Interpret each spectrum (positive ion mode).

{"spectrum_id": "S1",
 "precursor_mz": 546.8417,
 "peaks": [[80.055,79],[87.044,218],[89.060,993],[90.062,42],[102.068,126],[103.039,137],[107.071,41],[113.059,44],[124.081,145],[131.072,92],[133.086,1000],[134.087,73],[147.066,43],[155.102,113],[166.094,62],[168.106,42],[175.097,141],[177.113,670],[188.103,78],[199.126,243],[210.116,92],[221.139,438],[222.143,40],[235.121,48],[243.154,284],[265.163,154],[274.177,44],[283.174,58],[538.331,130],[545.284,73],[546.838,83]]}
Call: By mass alone: 103.039 C4H7O3+, 89.060 C4H9O2+, 87.044 C4H7O2+. Commonly read as 89.060 (polyethylene glycol unit), though other structures fit. RT = 211 s

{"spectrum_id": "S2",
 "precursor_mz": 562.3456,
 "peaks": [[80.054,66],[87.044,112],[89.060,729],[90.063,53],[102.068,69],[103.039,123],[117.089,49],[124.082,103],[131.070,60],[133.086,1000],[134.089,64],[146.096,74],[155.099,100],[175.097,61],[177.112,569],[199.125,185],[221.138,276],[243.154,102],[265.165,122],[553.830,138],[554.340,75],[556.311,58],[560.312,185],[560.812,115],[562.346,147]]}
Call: Ion formula probably C24H52NO13+. RT = 211 s.
Peak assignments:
562.346 C24H52NO13+ precursor
265.165 C12H25O6+
221.138 C10H21O5+
175.097 C8H15O4+
131.070 C6H11O3+
103.039 C4H7O3+
89.060 C4H9O2+
87.044 C4H7O2+
Structure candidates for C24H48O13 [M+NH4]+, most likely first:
COC(=O)CCOCCOCCOCCOCCOCCOCCOCCOCCOCCOCCO: 0.18
CCOC(=O)COCCOCCOCCOCCOCCOCCOCCOCCOCCOCCO (in silico): 0.05
not listed: 0.77

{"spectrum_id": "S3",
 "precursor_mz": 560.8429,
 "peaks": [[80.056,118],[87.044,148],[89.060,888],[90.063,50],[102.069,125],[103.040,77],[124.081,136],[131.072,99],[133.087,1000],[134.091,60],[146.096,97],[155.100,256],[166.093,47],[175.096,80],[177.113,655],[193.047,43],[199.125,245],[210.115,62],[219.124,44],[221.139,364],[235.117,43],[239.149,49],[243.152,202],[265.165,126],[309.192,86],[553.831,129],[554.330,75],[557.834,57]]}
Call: By mass alone: 146.096 C10H12N+, 103.040 C4H7O3+, 89.060 C4H9O2+, 87.044 C4H7O2+. Commonly read as 89.060 (polyethylene glycol unit), though other structures fit. RT = 212 s

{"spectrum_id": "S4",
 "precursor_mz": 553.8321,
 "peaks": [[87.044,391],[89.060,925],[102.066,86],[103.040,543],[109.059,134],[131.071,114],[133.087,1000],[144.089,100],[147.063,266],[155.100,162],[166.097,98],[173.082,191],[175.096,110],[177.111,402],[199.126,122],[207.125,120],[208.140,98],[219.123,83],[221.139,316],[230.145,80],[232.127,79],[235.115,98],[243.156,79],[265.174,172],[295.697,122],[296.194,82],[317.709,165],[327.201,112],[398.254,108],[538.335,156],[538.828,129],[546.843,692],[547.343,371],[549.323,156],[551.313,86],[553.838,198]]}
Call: By mass alone: 89.060 C4H9O2+, 87.044 C4H7O2+. Commonly read as 89.060 (polyethylene glycol unit), though other structures fit. RT = 212 s

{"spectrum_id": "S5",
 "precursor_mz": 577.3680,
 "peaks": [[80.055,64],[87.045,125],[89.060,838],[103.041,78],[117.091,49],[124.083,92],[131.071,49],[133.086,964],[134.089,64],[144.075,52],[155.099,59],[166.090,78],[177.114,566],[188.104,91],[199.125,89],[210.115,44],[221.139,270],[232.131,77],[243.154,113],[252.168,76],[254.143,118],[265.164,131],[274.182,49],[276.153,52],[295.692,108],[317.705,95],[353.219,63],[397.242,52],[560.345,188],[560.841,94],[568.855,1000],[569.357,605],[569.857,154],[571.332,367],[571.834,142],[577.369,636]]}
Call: By mass alone: 144.075 C5H10N3O2+, 89.060 C4H9O2+, 87.045 C4H7O2+. Commonly read as 89.060 (polyethylene glycol unit), though other structures fit. RT = 212 s

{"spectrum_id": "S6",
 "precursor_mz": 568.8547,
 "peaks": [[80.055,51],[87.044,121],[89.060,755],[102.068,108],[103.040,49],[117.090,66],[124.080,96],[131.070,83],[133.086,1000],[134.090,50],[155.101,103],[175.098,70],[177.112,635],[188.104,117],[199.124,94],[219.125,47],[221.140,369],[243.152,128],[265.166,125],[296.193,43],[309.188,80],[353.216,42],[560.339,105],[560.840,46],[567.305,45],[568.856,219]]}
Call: By mass alone: 131.070 C6H11O3+, 89.060 C4H9O2+, 87.044 C4H7O2+. Commonly read as 89.060 (polyethylene glycol unit), though other structures fit. RT = 212 s

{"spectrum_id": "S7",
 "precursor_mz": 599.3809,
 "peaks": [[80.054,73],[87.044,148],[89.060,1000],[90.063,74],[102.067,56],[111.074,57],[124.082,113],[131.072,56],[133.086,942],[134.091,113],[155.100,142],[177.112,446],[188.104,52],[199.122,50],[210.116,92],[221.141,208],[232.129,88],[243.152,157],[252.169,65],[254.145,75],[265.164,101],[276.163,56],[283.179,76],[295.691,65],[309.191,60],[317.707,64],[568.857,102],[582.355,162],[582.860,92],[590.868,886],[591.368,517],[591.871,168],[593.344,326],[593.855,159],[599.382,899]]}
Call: Neutral losses: NH3 to 582.355. By mass alone: 89.060 C4H9O2+, 87.044 C4H7O2+. Commonly read as 89.060 (polyethylene glycol unit), though other structures fit. RT = 212 s

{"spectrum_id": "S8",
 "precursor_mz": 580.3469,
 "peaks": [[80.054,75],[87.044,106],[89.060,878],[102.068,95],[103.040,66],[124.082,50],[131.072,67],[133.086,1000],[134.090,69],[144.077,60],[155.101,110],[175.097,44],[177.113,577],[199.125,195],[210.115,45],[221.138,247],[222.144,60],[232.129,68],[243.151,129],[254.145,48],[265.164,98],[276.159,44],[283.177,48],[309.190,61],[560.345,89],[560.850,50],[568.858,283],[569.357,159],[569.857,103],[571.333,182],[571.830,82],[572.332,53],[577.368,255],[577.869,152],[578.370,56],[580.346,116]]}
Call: By mass alone: 103.040 C4H7O3+, 89.060 C4H9O2+, 87.044 C4H7O2+. Commonly read as 89.060 (polyethylene glycol unit), though other structures fit. RT = 213 s

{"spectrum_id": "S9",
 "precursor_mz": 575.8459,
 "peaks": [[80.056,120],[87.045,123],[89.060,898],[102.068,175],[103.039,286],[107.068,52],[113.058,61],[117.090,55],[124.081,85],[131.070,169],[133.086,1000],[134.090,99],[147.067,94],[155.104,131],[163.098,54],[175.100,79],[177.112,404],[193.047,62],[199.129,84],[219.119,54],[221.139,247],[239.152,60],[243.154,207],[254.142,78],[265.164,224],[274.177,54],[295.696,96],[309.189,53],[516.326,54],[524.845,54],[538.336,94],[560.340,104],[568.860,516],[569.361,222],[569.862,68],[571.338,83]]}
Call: By mass alone: 131.070 C6H11O3+, 103.039 C4H7O3+, 89.060 C4H9O2+, 87.045 C4H7O2+. Commonly read as 89.060 (polyethylene glycol unit), though other structures fit. RT = 213 s

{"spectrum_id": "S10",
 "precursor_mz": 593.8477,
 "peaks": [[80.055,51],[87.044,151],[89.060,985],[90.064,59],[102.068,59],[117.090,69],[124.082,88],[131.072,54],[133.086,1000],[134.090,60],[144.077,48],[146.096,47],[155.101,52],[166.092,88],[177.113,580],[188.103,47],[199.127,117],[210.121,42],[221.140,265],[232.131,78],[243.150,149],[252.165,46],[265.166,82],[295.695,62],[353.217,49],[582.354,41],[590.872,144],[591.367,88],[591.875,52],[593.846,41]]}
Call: By mass alone: 89.060 C4H9O2+, 87.044 C4H7O2+. Commonly read as 89.060 (polyethylene glycol unit), though other structures fit. RT = 213 s

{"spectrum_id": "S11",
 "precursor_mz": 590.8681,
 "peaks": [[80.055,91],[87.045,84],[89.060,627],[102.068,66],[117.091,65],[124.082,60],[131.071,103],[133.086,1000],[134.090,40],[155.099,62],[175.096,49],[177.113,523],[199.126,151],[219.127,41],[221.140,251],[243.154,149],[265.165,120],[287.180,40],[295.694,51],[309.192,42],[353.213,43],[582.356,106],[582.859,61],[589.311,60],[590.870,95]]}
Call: By mass alone: 131.071 C6H11O3+, 89.060 C4H9O2+, 87.045 C4H7O2+. Commonly read as 89.060 (polyethylene glycol unit), though other structures fit. RT = 214 s

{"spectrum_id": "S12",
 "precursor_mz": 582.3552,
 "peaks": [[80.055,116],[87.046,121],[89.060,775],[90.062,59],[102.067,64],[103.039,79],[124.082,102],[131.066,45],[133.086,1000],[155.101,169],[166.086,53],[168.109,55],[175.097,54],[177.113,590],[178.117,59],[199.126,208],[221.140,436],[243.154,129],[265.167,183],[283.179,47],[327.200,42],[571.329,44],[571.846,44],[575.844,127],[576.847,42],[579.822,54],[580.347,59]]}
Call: By mass alone: 103.039 C4H7O3+, 89.060 C4H9O2+. Commonly read as 89.060 (polyethylene glycol unit), though other structures fit. RT = 214 s

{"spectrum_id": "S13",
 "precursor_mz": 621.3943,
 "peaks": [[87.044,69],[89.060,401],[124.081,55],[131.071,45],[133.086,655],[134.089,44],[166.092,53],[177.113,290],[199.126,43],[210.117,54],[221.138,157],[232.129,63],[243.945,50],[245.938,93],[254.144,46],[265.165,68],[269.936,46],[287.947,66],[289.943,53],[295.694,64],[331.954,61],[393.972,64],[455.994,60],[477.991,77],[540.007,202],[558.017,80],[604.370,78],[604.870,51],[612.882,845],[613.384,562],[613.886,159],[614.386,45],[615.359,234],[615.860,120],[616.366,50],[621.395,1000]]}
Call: Ion formula probably C30H57N2O11+. Another ion of the same compound would help confirm this. RT = 215 s

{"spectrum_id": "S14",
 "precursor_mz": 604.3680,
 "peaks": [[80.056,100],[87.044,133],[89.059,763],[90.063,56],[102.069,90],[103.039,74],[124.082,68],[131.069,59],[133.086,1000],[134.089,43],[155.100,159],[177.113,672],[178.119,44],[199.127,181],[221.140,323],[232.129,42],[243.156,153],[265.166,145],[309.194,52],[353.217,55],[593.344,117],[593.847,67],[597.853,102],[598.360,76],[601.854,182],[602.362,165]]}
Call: Ion formula probably C30H54NO11+. This scan alone may not settle the call. RT = 215 s.
Peak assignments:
353.217 C16H33O8+
265.166 C15H23NO3+•
221.140 C13H19NO2+•
131.069 C6H11O3+
103.039 C4H7O3+
89.059 C4H9O2+
87.044 C4H7O2+

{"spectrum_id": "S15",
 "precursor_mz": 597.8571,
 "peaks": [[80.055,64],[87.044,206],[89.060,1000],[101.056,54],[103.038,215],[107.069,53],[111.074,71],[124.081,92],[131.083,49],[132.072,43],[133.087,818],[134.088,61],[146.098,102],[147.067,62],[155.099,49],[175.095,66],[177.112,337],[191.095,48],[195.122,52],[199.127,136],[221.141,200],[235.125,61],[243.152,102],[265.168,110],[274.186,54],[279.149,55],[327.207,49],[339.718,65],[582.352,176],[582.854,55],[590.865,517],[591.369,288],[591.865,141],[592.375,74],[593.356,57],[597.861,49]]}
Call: By mass alone: 107.069 C4H11O3+, 103.038 C4H7O3+, 89.060 C4H9O2+, 87.044 C4H7O2+. Commonly read as 89.060 (polyethylene glycol unit), though other structures fit. RT = 215 s

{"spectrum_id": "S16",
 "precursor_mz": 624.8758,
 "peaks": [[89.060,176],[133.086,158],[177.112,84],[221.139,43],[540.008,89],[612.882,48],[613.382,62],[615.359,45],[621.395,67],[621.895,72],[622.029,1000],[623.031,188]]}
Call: By mass alone: 89.060 C4H9O2+. Commonly read as 89.060 (polyethylene glycol unit), though other structures fit. RT = 216 s

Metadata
Organism or sample type: Homo sapiens
Mass spectrometer: maXis
Study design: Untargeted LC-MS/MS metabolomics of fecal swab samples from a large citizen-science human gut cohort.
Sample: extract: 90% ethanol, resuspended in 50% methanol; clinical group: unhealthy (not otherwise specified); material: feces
Project: AmericanGut3K dataset
Tags: Fecal
